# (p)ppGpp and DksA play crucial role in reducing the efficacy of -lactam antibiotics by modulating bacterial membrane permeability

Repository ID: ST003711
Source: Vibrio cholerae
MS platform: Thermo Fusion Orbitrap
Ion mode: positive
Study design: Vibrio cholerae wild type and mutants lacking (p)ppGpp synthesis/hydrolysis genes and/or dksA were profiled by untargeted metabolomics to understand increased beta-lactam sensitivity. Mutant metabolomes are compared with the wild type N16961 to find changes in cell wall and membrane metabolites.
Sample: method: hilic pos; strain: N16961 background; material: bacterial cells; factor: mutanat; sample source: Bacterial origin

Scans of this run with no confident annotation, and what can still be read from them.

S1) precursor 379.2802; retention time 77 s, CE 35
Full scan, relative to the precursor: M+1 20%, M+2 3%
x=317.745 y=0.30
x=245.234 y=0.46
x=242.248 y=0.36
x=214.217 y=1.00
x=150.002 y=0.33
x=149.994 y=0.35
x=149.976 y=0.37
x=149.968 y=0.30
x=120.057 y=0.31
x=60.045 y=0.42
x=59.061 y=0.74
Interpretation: Tentative composition C18H39N2O6+.

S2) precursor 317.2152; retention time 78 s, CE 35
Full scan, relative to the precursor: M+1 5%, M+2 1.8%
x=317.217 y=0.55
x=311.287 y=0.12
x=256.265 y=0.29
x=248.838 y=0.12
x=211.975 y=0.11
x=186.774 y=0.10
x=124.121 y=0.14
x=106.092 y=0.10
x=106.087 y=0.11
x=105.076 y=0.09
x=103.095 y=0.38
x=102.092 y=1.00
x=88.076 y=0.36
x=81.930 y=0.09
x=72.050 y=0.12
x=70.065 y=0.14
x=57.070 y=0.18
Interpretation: Tentatively COC(=O)CCC(=O)OCCN1C(C)(C)CC(O)CC1(C)C or a related isomer (C16H29NO5, [M+H]+). What was isolated is the M+1 isotope of that ion. (p = 0.51)

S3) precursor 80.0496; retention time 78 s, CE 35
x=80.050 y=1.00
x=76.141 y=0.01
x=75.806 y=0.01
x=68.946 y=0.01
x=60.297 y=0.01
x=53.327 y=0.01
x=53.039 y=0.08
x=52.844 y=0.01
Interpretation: The ion is C5H6N+. A better scan would help confirm this. (p = 0.97).
Peak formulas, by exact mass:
  53.039 C4H5+ (loss of HCN)
  80.050 C5H6N+ (precursor)

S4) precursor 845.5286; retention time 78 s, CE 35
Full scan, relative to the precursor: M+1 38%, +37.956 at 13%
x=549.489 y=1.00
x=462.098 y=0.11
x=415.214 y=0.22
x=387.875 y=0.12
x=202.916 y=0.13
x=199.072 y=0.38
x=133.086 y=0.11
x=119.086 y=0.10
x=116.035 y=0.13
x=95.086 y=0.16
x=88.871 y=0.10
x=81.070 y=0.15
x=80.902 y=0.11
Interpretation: Not annotated.

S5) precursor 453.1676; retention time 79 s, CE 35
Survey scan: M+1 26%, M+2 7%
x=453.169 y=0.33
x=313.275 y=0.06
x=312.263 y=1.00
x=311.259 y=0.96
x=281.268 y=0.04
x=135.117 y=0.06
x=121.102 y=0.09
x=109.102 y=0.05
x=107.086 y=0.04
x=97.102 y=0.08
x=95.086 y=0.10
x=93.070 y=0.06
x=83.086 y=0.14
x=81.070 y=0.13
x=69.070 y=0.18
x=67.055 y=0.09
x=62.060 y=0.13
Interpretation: Tentative composition C24H30KO6+. A better scan would help confirm this. Some main peaks are unassigned, so the spectrum may be mixed.

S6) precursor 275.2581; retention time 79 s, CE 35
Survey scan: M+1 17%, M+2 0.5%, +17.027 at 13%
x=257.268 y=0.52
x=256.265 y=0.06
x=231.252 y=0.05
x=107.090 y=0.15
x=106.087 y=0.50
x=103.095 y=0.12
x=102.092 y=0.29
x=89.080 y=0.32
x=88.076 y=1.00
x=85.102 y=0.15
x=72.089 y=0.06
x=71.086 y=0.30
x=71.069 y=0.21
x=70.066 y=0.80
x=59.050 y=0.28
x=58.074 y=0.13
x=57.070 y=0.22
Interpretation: No confident match or formula.

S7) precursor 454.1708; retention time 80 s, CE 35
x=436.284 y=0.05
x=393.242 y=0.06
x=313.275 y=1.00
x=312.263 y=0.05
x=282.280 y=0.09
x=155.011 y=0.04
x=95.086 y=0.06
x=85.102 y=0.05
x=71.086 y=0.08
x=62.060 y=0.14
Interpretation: Tentative composition C24H30KO6+. What was isolated is the M+1 isotope of that ion. The spectrum may be mixed.

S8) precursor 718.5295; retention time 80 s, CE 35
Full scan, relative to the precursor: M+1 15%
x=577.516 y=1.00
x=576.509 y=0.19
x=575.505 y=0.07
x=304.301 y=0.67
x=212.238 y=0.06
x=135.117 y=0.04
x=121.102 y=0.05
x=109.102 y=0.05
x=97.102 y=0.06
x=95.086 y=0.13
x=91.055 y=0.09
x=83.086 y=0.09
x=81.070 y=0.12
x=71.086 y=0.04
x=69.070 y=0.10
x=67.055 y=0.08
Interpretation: Unassigned.
